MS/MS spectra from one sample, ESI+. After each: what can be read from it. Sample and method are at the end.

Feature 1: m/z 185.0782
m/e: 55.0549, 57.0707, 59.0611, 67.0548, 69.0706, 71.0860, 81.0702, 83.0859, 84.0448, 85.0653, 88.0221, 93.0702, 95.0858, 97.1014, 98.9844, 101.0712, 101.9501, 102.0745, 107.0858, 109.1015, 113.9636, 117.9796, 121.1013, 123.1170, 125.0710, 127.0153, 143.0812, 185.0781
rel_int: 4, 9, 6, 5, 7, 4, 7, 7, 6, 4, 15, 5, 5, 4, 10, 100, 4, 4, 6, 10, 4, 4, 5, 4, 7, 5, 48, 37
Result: Small ions: 125.0710 C6H9N2O+, 83.0859 C6H11+, 69.0706 C5H9+. tR 841 s.

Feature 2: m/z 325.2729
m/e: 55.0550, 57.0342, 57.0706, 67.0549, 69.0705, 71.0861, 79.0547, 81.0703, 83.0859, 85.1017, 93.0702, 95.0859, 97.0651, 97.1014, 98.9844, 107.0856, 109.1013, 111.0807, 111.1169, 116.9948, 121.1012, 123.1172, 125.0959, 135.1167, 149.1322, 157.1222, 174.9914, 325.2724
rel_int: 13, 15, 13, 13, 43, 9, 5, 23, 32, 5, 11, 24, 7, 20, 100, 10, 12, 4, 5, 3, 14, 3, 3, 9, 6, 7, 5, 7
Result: Small ions: 121.1012 C9H13+, 111.1169 C8H15+, 109.1013 C8H13+, 107.0856 C8H11+, 97.1014 C7H13+, 97.0651 C6H9O+, 95.0859 C7H11+, 93.0702 C7H9+, 83.0859 C6H11+, 81.0703 C6H9+, 79.0547 C6H7+, 71.0861 C5H11+, 69.0705 C5H9+, 67.0549 C5H7+, 57.0706 C4H9+. tR 841 s.

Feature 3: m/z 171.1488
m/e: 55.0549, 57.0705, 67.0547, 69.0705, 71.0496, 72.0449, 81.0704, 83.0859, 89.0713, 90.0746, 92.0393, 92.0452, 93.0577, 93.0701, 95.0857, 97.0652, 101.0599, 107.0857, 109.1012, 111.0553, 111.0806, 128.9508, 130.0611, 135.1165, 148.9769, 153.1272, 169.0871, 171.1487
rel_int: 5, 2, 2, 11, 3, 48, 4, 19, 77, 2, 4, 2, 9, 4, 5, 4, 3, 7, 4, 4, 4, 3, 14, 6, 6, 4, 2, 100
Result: Small ions: 111.0806 C7H11O+, 95.0857 C7H11+, 89.0713 C3H9N2O+, 83.0859 C6H11+, 81.0704 C6H9+, 72.0449 C3H6NO+, 69.0705 C5H9+, 55.0549 C4H7+. tR 841 s.

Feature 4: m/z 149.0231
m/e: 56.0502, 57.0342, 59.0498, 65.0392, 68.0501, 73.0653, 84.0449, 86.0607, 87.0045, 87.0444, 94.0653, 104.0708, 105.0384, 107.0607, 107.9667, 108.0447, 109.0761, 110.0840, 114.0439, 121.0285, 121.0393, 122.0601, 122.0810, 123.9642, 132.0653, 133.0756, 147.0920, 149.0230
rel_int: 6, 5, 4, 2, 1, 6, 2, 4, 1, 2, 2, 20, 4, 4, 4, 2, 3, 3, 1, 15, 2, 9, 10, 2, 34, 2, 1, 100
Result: Small ions: 87.0444 C4H7O2+, 86.0607 C4H8NO+, 84.0449 C4H6NO+, 65.0392 C5H5+. tR 842 s.

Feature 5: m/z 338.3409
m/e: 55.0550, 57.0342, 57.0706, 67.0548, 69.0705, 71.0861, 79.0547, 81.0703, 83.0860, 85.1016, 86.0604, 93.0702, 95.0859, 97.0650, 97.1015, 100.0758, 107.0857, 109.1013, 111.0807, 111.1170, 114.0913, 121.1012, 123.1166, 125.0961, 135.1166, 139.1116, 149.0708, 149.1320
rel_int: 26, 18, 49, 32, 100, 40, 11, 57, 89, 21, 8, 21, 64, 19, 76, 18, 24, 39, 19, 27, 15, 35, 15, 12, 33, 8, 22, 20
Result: Small ions: 125.0961 C8H13O+, 121.1012 C9H13+, 114.0913 C6H12NO+, 111.1170 C8H15+, 111.0807 C7H11O+, 109.1013 C8H13+, 107.0857 C8H11+, 100.0758 C5H10NO+, 97.1015 C7H13+, 97.0650 C6H9O+, 95.0859 C7H11+, 93.0702 C7H9+, 86.0604 C4H8NO+, 85.1016 C6H13+, 83.0860 C6H11+, 81.0703 C6H9+, 79.0547 C6H7+, 71.0861 C5H11+, 69.0705 C5H9+, 67.0548 C5H7+, 57.0342 C3H5O+. tR 842 s.

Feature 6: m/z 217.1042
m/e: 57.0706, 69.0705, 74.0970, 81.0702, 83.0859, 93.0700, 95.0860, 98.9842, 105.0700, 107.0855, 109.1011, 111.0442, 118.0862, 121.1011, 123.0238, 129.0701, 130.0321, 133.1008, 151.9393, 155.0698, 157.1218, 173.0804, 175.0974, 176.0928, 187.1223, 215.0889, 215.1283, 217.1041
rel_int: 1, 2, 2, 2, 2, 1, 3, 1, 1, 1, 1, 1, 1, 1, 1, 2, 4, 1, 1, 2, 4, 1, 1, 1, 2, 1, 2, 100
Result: Small ions: 129.0701 C10H9+, 107.0855 C8H11+, 105.0700 C8H9+, 93.0700 C7H9+, 81.0702 C6H9+. tR 843 s.

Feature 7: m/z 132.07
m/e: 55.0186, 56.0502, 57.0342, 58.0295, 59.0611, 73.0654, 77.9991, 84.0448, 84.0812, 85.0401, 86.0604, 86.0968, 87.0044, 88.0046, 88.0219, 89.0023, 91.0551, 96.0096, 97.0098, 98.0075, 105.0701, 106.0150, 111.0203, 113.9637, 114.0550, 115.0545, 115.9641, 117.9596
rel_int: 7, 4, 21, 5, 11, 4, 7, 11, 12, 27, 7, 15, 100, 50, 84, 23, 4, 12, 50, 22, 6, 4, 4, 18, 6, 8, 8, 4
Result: Small ions: 86.0968 C5H12N+, 84.0812 C5H10N+. tR 843 s.

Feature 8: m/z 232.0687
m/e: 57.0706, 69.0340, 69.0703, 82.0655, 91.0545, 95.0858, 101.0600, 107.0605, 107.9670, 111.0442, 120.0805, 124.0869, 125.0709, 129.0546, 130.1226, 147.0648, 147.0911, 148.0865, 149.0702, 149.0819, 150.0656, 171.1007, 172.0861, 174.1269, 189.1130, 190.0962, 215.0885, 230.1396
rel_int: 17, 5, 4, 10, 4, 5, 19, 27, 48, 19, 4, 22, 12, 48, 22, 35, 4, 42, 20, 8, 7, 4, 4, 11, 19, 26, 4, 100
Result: Small ions: 129.0546 C6H9O3+, 125.0709 C6H9N2O+, 124.0869 C6H10N3+, 111.0442 C6H7O2+, 107.0605 C6H7N2+, 101.0600 C5H9O2+, 82.0655 C5H8N+, 69.0340 C4H5O+. tR 844 s.

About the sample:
Species: Nostoc punctiforme
Acquired on: Q Exactive
Preparation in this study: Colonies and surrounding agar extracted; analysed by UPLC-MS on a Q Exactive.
Extract: colony and surrounding agar
Genotype: pks2 knockout
Medium: BG11 agar (with nitrogen)
Strain: ATCC 29133 (PCC 73102)
Data set: Nostoc punctiforme ATCC 29133
